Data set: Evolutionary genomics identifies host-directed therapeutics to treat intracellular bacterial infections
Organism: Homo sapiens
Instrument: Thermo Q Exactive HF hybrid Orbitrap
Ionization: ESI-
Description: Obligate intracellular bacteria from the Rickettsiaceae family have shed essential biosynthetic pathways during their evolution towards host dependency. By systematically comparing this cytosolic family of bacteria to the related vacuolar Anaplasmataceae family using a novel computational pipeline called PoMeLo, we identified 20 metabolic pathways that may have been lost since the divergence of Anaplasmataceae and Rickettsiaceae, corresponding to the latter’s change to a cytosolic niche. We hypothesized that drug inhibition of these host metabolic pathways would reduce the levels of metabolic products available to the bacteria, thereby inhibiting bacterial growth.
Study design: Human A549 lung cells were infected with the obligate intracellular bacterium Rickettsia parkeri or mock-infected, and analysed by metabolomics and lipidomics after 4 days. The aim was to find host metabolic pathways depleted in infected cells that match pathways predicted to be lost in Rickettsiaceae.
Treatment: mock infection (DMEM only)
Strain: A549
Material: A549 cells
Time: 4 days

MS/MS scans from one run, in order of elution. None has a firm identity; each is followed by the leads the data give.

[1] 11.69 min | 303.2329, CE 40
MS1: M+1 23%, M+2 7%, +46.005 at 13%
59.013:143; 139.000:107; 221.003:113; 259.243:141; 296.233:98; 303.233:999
Ion formula C20H31O2-; adduct and structure open. A better scan would help confirm this.

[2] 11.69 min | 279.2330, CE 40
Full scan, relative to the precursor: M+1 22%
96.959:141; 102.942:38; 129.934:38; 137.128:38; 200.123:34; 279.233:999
Best ion formula, uncertain: C18H31O2-. A better scan would help confirm this.

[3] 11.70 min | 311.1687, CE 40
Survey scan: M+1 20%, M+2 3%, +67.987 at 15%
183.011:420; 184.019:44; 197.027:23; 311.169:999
Tentative formulas, best first: C17H27O3S- 0.45.

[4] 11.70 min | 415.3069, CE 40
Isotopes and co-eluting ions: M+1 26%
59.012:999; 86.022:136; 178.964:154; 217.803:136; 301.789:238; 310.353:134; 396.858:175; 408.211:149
Best ion formula, uncertain: C23H43O6-. A better scan would help confirm this.

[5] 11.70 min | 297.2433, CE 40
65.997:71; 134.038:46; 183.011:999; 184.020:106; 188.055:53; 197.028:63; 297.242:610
Ion formula C18H33O3-; adduct and structure open. The spectrum may be mixed.

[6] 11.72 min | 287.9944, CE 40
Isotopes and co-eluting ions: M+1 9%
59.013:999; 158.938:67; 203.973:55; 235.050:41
Tentative formulas, best first: C8H6N3O7S- 0.08.

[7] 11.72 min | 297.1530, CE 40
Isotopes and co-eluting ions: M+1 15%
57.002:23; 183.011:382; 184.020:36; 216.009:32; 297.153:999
Reads as metal adduct ion.

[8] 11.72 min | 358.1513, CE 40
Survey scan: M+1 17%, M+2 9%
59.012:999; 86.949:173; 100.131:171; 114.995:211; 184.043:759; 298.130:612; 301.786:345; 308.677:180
Best ion formula, uncertain: C16H24NO8-. Some main peaks are unassigned, so the spectrum may be mixed.

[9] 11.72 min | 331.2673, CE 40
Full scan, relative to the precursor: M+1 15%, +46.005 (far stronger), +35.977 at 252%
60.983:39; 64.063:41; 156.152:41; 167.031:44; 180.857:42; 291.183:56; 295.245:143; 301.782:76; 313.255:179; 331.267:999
Best ion formula, uncertain: C19H39O2S-. A better scan would help confirm this.

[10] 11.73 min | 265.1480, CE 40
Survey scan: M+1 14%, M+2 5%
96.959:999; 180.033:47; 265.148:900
Ion formula C12H25O4S-; adduct and structure open. A better scan would help confirm this.

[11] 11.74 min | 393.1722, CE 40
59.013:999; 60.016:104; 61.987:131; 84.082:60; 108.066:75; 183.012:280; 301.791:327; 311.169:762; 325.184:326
Best ion formula, uncertain: C19H30NaO5S-. This ion alone may not settle the call. The spectrum may be mixed.

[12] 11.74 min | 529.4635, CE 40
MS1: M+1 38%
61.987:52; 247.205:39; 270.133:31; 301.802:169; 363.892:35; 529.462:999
Best ion formula, uncertain: C35H61O3-. A better scan would help confirm this.

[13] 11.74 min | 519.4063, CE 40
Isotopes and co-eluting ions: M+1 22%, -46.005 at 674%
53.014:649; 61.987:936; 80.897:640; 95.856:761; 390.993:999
Best ion formula, uncertain: C32H55O5-. A better scan would help confirm this. Some main peaks are unassigned, so the spectrum may be mixed.

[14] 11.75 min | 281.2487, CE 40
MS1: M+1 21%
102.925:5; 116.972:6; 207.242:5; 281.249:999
Best ion formula, uncertain: C18H33O2-. A better scan would help confirm this.

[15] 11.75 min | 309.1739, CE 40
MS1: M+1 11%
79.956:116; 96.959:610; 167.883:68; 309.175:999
Ion formula C14H29O5S-; adduct and structure open. A better scan would help confirm this.

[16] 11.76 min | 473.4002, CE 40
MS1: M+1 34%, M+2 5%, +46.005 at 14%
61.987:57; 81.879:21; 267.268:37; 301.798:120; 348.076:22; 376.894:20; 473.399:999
Best ion formula, uncertain: C31H53O3-. This ion alone may not settle the call.

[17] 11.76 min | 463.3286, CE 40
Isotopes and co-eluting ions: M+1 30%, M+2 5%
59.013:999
Best ion formula, uncertain: C24H47O8-. A better scan would help confirm this.

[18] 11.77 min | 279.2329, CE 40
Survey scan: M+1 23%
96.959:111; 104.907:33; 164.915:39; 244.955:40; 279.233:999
Best ion formula, uncertain: C18H31O2-. A better scan would help confirm this.

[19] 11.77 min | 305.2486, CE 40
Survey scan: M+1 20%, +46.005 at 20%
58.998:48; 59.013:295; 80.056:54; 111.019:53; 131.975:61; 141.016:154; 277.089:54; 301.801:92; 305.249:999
Best ion formula, uncertain: C20H33O2-. A better scan would help confirm this.

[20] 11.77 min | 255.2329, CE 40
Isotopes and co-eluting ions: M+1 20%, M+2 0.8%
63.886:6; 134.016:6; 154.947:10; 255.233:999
Best ion formula, uncertain: C16H31O2-. A better scan would help confirm this.

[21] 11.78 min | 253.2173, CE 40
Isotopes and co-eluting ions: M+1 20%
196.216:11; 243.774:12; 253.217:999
Ion formula C16H29O2-; adduct and structure open. A better scan would help confirm this.

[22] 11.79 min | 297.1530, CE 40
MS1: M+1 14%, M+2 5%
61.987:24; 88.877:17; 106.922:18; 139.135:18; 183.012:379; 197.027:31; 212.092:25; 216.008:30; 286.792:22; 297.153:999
Reads as metal adduct ion.

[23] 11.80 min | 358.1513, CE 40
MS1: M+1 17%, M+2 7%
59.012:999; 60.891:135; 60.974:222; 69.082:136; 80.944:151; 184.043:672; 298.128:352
Best ion formula, uncertain: C16H24NO8-.

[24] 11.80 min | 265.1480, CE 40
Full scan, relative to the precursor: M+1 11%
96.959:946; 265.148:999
Ion formula C12H25O4S-; adduct and structure open. A better scan would help confirm this.

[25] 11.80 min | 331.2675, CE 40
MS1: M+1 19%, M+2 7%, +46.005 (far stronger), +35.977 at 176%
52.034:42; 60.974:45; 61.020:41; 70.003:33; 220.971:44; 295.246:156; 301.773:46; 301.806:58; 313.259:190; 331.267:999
Best ion formula, uncertain: C19H39O2S-. A better scan would help confirm this.

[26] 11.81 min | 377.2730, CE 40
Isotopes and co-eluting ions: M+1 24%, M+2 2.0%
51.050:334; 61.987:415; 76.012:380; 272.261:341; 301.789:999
Best ion formula, uncertain: C20H41O4S-. This ion alone may not settle the call. Some main peaks are unassigned, so the spectrum may be mixed.

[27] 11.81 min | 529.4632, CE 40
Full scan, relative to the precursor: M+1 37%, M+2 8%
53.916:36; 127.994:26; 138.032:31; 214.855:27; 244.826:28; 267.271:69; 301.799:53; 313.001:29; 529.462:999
Best ion formula, uncertain: C35H61O3-. A better scan would help confirm this.

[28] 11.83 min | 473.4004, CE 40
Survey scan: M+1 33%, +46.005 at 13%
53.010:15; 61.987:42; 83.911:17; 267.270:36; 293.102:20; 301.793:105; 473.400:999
Best ion formula, uncertain: C31H53O3-. A better scan would help confirm this.

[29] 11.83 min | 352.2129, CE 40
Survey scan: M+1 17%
59.013:999; 98.024:524 <C4H4NO2->; 99.081:722 <C6H11O->; 148.040:361 <C8H6NO2->; 193.159:567 <C13H21O->; 221.155:574; 235.122:520 <C13H17NO3-•>; 266.211:832 <C16H28NO2- (loss of C3H2O3)>; 284.269:507; 301.794:613
Best ion formula, uncertain: C19H30NO5-. A better scan would help confirm this.

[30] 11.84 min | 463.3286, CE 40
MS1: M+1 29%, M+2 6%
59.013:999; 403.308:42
Best ion formula, uncertain: C24H47O8-. A better scan would help confirm this.
